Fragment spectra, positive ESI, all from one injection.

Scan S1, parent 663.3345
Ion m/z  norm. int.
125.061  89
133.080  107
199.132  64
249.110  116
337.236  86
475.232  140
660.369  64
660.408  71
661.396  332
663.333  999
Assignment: Ion formula probably C33H52NaO12+. This scan alone may not settle the call. Retention time: 5.4 min.

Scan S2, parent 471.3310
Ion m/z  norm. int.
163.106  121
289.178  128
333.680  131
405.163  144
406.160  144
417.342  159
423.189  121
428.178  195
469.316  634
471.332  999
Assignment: Ion formula probably C26H47O7+. Retention time: 5.4 min.

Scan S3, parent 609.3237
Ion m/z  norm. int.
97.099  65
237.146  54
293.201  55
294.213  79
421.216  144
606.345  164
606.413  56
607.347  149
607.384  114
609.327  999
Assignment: Ion formula probably C30H50NaO11+. Another ion of the same compound would help confirm this. Retention time: 5.4 min.

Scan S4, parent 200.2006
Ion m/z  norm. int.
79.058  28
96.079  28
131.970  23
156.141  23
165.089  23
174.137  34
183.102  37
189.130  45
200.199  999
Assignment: Ion formula probably C12H26NO+. Retention time: 5.4 min.

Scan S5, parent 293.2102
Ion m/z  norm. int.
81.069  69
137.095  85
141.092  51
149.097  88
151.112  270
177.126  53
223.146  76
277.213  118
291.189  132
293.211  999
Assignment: Ion formula probably C18H29O3+. Retention time: 5.5 min.

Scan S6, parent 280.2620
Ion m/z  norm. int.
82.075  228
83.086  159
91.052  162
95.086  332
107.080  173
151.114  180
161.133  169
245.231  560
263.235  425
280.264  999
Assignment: Ion formula probably C18H34NO+. This scan alone may not settle the call. Much of the strong signal is not assigned to this ion. Retention time: 5.5 min.

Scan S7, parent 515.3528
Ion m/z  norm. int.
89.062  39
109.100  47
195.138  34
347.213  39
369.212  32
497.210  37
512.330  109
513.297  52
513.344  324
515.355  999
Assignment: Small ions: 109.100 C8H13+. No confident formula. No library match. Retention time: 5.5 min.

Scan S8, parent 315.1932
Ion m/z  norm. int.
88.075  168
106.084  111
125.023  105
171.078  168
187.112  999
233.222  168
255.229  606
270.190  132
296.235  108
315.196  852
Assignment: Small ions: 125.023 C6H5O3+, 88.075 C4H10NO+. No confident formula. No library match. Retention time: 5.5 min.

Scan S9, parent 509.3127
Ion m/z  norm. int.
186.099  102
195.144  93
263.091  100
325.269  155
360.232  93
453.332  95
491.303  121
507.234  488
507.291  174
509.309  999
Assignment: Neutral losses: H2O to 491.303. No confident formula. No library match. Retention time: 5.5 min.

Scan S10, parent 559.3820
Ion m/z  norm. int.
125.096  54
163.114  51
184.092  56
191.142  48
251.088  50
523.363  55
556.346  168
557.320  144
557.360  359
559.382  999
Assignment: No confident formula. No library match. Retention time: 5.5 min.

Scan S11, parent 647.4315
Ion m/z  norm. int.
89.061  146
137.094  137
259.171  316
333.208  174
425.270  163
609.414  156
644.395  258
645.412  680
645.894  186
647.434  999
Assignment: No confident formula. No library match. Retention time: 5.5 min.

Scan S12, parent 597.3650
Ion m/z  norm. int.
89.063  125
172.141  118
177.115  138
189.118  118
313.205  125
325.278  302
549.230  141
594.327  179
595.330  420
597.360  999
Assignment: No confident formula. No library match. Retention time: 5.5 min.

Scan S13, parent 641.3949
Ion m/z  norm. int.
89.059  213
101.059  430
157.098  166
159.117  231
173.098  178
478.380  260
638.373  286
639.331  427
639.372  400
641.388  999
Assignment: Small ions: 159.117 C12H15+, 89.059 C4H9O2+. No confident formula. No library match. Retention time: 5.6 min.

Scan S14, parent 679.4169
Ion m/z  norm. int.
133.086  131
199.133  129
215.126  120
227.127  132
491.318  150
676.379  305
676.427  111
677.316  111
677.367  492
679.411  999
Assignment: Small ions: 133.086 C6H13O3+. No confident formula. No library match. Retention time: 5.6 min.

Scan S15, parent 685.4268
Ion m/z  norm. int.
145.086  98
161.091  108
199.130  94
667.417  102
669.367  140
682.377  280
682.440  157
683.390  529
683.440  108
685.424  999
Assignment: Neutral losses: H2O to 667.417. Small ions: 145.086 C7H13O3+. No confident formula. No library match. Retention time: 5.6 min.

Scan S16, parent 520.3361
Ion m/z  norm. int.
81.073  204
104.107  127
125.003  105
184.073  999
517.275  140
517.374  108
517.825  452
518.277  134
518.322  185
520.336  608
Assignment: Small ions: 104.107 C5H14NO+. No confident formula. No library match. Retention time: 5.7 min.

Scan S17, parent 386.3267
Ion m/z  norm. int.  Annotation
88.073  92
106.086  706  C4H12NO2+
133.066  76  C9H9O+
244.186  137
260.182  100
325.273  129  C20H37O3+ loss of C2H7NO
367.265  84
368.315  999  C22H42NO3+ loss of H2O
369.320  220
386.325  661  precursor
Assignment: Composition C22H44NO4+; not identified further. This scan alone may not settle the call. (p = 0.96). Retention time: 5.7 min.

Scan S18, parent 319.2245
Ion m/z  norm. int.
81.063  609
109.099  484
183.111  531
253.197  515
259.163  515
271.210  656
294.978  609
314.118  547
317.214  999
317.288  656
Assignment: Ion formula probably C18H32NaO3+. This scan alone may not settle the call. Retention time: 5.7 min.

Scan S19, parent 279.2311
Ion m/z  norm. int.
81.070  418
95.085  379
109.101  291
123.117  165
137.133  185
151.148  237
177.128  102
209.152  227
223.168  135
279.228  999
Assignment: Neutral losses: C4H8 to 223.168. Formula candidates: C18H31O2+ (52% of fragment height). If C18H31O2+: fragment formulas: 151.148 C11H19+, 137.133 C10H17+, 123.117 C9H15+, 109.101 C8H13+, 95.085 C7H11+, 81.070 C6H9+. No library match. Retention time: 5.7 min.

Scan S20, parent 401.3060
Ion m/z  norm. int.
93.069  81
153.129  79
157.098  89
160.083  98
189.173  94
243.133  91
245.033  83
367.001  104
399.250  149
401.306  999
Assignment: Ion formula probably C26H41O3+. This scan alone may not settle the call. Retention time: 5.8 min.

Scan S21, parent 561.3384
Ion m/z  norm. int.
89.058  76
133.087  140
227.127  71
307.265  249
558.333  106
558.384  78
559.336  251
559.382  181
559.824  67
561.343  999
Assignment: No confident formula. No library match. Retention time: 5.8 min.

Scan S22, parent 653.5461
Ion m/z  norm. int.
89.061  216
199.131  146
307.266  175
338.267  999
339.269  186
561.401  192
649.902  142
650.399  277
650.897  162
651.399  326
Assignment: Composition C36H74N2NaO6+; not identified further. Another ion of the same compound would help confirm this. Retention time: 5.8 min.

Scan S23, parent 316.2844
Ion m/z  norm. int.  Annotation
88.076  319  C4H10NO+
106.086  999  C4H12NO2+
107.089  61
255.233  237
256.236  39
298.274  56  C18H36NO2+ loss of H2O
316.285  975  precursor
Assignment: [M+H]+ of C18H37NO3; probably N,N-bis(2-hydroxyethyl)tetradecanamide, CCCCCCCCCCCCCC(=O)N(CCO)CCO or a near isomer. Likely class: Fatty Acyls. (p = 0.73). Retention time: 5.8 min.
Chance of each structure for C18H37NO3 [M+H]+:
  N,N-bis(2-hydroxyethyl)tetradecanamide, CCCCCCCCCCCCCC(=O)N(CCO)CCO 0.73
  none of these 0.27

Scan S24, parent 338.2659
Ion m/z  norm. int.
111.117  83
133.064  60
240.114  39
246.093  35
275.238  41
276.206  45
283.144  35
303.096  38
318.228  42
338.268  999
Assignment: Composition C18H37NNaO3+; not identified further. Another ion of the same compound would help confirm this. Retention time: 5.8 min.

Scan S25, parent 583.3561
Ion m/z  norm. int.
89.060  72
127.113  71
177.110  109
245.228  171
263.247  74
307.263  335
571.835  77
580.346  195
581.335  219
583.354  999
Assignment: Small ions: 89.060 C4H9O2+. No confident formula. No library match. Retention time: 5.8 min.

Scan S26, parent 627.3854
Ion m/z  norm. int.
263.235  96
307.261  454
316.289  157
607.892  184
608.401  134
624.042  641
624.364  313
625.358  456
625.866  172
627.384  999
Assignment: Ion formula probably C35H56NaO8+. This scan alone may not settle the call. Retention time: 5.8 min.

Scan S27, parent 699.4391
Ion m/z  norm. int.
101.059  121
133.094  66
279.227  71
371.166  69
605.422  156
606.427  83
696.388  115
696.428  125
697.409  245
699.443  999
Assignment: No confident formula. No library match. Retention time: 5.8 min.

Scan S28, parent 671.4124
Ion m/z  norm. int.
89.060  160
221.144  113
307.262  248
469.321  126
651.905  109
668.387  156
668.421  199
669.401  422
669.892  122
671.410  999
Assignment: Ion formula probably C37H60NaO9+. This scan alone may not settle the call. Retention time: 5.8 min.

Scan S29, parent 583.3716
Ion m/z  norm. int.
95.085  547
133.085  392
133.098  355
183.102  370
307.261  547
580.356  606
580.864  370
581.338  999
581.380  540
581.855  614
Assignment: Small ions: 95.085 C7H11+. No confident formula. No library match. Retention time: 5.8 min.

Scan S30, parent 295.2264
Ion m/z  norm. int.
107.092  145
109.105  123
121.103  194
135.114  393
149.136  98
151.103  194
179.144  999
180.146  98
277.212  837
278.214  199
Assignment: Composition C18H31O3+; not identified further. Retention time: 5.9 min.
